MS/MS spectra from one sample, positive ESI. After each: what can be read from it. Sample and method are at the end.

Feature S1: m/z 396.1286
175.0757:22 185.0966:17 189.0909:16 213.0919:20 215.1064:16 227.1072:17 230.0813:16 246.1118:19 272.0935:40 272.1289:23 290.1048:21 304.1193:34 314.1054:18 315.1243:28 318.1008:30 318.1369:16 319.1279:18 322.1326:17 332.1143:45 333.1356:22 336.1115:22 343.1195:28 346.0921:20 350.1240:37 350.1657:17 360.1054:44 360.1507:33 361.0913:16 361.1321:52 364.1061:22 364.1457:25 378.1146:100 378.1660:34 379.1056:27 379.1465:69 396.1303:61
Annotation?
Ion formula probably C18H22NO9+. Another ion of the same compound would help confirm this. Eluted at 187 s.

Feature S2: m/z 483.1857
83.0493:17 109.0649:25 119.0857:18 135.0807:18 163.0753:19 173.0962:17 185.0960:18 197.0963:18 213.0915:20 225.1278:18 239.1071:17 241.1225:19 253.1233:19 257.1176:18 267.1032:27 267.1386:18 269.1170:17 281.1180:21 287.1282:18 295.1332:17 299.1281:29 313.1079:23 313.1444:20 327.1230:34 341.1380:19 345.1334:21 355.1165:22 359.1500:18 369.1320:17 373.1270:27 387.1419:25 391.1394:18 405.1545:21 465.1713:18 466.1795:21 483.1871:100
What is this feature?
Ion formula probably C23H31O11+. Another ion of the same compound would help confirm this. Eluted at 366 s.
Assigned peaks: m/z 83.0493 C5H7O+; m/z 109.0649 C7H9O+; m/z 119.0857 C9H11+; m/z 135.0807 C9H11O+; m/z 163.0753 C10H11O2+; m/z 173.0962 C12H13O+; m/z 185.0960 C13H13O+; m/z 197.0963 C14H13O+; m/z 213.0915 C14H13O2+; m/z 225.1278 C16H17O+; m/z 239.1071 C16H15O2+; m/z 241.1225 C16H17O2+; m/z 253.1233 C17H17O2+; m/z 257.1176 C16H17O3+; m/z 267.1386 C18H19O2+; m/z 269.1170 C17H17O3+; m/z 287.1282 C17H19O4+; m/z 299.1281 C18H19O4+; m/z 313.1444 C19H21O4+; m/z 341.1380 C20H21O5+; m/z 345.1334 C19H21O6+; m/z 359.1500 C20H23O6+; m/z 391.1394 C20H23O8+ (loss of C3H8O3); m/z 405.1545 C21H25O8+ (loss of C2H6O3); m/z 483.1871 precursor

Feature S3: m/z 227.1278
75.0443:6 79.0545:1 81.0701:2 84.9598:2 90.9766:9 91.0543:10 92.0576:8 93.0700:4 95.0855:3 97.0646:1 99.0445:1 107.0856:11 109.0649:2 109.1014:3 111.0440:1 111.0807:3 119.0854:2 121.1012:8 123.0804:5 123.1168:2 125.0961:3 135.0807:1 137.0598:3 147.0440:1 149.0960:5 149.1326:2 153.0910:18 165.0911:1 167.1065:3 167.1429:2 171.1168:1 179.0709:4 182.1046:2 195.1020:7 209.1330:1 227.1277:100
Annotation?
C12H19O4+; most likely C12H18O4 as [M+H]+. No structure assigned. Eluted at 543 s.
Assigned peaks: m/z 75.0443 C3H7O2+; m/z 79.0545 C6H7+; m/z 81.0701 C6H9+; m/z 91.0543 C7H7+; m/z 93.0700 C7H9+; m/z 95.0855 C7H11+; m/z 97.0646 C6H9O+; m/z 99.0445 C5H7O2+; m/z 107.0856 C8H11+; m/z 109.0649 C7H9O+; m/z 109.1014 C8H13+; m/z 111.0440 C6H7O2+; m/z 111.0807 C7H11O+; m/z 119.0854 C9H11+; m/z 121.1012 C9H13+; m/z 123.0804 C8H11O+; m/z 123.1168 C9H15+; m/z 125.0961 C8H13O+; m/z 135.0807 C9H11O+ (loss of C3H8O3); m/z 137.0598 C8H9O2+ (loss of C4H10O2); m/z 147.0440 C9H7O2+ (loss of C3H12O2); m/z 149.0960 C10H13O+ (loss of C2H6O3); m/z 149.1326 C11H17+ (loss of CH2O4); m/z 153.0910 C9H13O2+ (loss of C3H6O2); m/z 165.0911 C10H13O2+ (loss of C2H6O2); m/z 167.1065 C10H15O2+ (loss of C2H4O2); m/z 179.0709 C10H11O3+ (loss of C2H8O); m/z 195.1020 C11H15O3+ (loss of CH4O); m/z 227.1277 precursor

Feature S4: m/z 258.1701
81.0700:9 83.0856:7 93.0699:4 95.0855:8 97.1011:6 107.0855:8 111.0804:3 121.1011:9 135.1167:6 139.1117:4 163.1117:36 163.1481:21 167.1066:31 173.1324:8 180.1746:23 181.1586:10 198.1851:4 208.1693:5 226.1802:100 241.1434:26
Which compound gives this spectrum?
Ion formula probably C13H24NO4+. Eluted at 554 s.
Assigned peaks: m/z 81.0700 C6H9+; m/z 83.0856 C6H11+; m/z 95.0855 C7H11+; m/z 97.1011 C7H13+; m/z 107.0855 C8H11+; m/z 121.1011 C9H13+; m/z 135.1167 C10H15+; m/z 139.1117 C9H15O+; m/z 163.1117 C11H15O+ (loss of C2H9NO3); m/z 163.1481 C12H19+ (loss of CH5NO4); m/z 167.1066 C10H15O2+ (loss of C3H9NO2); m/z 180.1746 C12H22N+ (loss of CH2O4); m/z 181.1586 C12H21O+ (loss of CH3NO3); m/z 241.1434 C13H21O4+ (loss of NH3)

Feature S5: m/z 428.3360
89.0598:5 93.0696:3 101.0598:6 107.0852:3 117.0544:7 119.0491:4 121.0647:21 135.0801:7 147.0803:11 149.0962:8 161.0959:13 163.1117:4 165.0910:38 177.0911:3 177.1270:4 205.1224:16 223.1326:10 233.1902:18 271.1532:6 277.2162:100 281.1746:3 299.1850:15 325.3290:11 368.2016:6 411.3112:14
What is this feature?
C24H46NO5+; most likely C24H42O5 as [M+NH4]+. No structure assigned. A better scan would help confirm this. Eluted at 650 s.
Assigned peaks: m/z 101.0598 C5H9O2+; m/z 117.0544 C5H9O3+; m/z 119.0491 C8H7O+; m/z 121.0647 C8H9O+; m/z 135.0801 C9H11O+; m/z 147.0803 C10H11O+; m/z 149.0962 C10H13O+; m/z 161.0959 C11H13O+; m/z 163.1117 C11H15O+; m/z 165.0910 C10H13O2+; m/z 205.1224 C13H17O2+; m/z 223.1326 C13H19O3+; m/z 233.1902 C16H25O+; m/z 271.1532 C14H23O5+; m/z 299.1850 C16H27O5+; m/z 411.3112 C24H43O5+ (loss of NH3)

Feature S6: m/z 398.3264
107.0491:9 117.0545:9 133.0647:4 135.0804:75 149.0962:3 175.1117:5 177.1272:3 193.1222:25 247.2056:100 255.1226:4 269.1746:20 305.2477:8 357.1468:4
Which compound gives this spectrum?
C23H44NO4+; most likely C23H40O4 as [M+NH4]+. No structure assigned. Eluted at 662 s.
Assigned peaks: m/z 107.0491 C7H7O+; m/z 117.0545 C5H9O3+; m/z 135.0804 C9H11O+; m/z 175.1117 C12H15O+; m/z 193.1222 C12H17O2+; m/z 269.1746 C15H25O4+; m/z 305.2477 C20H33O2+ (loss of C3H11NO2)

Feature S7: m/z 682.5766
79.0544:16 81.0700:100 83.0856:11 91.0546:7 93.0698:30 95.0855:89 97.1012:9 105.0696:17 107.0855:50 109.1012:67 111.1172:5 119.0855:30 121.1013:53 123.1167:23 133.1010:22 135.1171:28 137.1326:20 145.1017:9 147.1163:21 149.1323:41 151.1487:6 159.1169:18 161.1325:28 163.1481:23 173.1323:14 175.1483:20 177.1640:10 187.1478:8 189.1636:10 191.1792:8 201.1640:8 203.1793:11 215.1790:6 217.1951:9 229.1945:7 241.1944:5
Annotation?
Ranked ion formulas (unconfirmed): C44H76NO4+ (96% of fragment height). Top candidate: [M+NH4]+ of C44H72O4. If C44H76NO4+: fragments: 241.1944 C18H25+, 229.1945 C17H25+, 217.1951 C16H25+, 215.1790 C16H23+, 203.1793 C15H23+, 201.1640 C15H21+, 191.1792 C14H23+, 189.1636 C14H21+, 187.1478 C14H19+, 177.1640 C13H21+, 175.1483 C13H19+, 173.1323 C13H17+, 163.1481 C12H19+, 161.1325 C12H17+, 159.1169 C12H15+, 151.1487 C11H19+, 149.1323 C11H17+, 147.1163 C11H15+, 145.1017 C11H13+, 137.1326 C10H17+, 135.1171 C10H15+, 133.1010 C10H13+, 123.1167 C9H15+, 121.1013 C9H13+, 119.0855 C9H11+, 111.1172 C8H15+, 109.1012 C8H13+, 107.0855 C8H11+, 105.0696 C8H9+, 97.1012 C7H13+, 95.0855 C7H11+, 93.0698 C7H9+, 91.0546 C7H7+, 83.0856 C6H11+, 81.0700 C6H9+, 79.0544 C6H7+. Eluted at 768 s.

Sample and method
Source given for the study: environmental samples
MS platform: Q Exactive
Study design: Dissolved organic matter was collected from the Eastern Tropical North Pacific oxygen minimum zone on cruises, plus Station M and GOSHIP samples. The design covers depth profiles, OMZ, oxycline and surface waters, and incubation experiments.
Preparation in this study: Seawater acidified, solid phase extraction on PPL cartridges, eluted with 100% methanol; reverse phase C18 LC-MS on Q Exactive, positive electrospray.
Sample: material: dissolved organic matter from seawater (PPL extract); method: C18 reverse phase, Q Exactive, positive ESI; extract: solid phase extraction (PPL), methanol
Project: Lab ETNP 2017 and 2018
Tags: DOM, marine metabolomes
Repository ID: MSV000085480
